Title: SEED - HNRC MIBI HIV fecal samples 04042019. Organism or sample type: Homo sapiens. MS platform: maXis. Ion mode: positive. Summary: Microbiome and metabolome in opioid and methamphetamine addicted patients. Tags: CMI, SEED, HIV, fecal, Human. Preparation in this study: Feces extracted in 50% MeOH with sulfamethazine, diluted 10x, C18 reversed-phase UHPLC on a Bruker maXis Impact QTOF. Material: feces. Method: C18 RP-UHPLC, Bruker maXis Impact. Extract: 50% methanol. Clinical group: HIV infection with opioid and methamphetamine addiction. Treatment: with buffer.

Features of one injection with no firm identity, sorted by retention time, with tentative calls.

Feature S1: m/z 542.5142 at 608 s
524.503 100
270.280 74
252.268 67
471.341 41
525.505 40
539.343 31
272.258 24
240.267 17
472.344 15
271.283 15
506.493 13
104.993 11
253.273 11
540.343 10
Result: Composition C33H68NO4+; not identified further. This scan alone may not settle the call.

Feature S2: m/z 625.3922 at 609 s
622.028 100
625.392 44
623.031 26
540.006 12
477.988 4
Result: Best ion formula, uncertain: C34H57O10+. The call may need more than this one scan. Much of the strong signal is not assigned to this ion.

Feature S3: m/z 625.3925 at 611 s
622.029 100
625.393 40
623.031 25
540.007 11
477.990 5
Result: Best ion formula, uncertain: C34H57O10+. The call may need more than this one scan. Much of the strong signal is not assigned to this ion.

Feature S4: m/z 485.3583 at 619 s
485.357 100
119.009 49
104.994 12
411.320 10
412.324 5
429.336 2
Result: Best ion formula, uncertain: C26H49N2O6+. This ion alone may not settle the call.

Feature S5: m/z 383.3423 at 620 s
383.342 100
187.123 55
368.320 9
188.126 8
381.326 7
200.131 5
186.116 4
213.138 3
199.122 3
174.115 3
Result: Best ion formula, uncertain: C26H43N2+.

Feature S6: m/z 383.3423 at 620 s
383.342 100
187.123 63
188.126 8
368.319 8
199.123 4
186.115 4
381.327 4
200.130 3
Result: Best ion formula, uncertain: C26H43N2+. This scan alone may not settle the call.

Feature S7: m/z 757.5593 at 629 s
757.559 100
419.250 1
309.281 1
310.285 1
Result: Best ion formula, uncertain: C44H78NaO8+. This ion alone may not settle the call.

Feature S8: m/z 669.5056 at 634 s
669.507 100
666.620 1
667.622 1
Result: Reads as inorganic or metal-containing ion.

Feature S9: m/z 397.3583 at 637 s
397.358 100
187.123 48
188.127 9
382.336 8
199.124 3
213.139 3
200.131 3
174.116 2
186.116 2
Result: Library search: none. Ranked ion formulas (unconfirmed): C27H45N2+ 0.88. If right, neutral C27H44N2, [M+H]+.

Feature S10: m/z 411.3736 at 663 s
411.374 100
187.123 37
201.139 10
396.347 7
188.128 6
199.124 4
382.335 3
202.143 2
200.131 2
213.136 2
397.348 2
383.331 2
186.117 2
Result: Best ion formula, uncertain: C28H47N2+. This scan alone may not settle the call.

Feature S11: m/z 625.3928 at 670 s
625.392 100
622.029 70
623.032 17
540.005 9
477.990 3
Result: Best ion formula, uncertain: C32H58NaO10+. This ion alone may not settle the call.

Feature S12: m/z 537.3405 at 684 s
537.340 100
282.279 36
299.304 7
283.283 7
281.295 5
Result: Best ion formula, uncertain: C28H50NaO8+. This ion alone may not settle the call.

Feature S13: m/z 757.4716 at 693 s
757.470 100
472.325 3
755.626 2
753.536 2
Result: Composition C38H70NaO13+; not identified further. This ion alone may not settle the call.

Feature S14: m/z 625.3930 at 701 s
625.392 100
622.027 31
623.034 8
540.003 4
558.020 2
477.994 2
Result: Best ion formula, uncertain: C32H58NaO10+. This ion alone may not settle the call.

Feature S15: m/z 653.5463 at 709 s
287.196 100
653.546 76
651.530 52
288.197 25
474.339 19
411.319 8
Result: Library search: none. Ranked ion formulas (unconfirmed): C38H73N2O6+ 0.25.
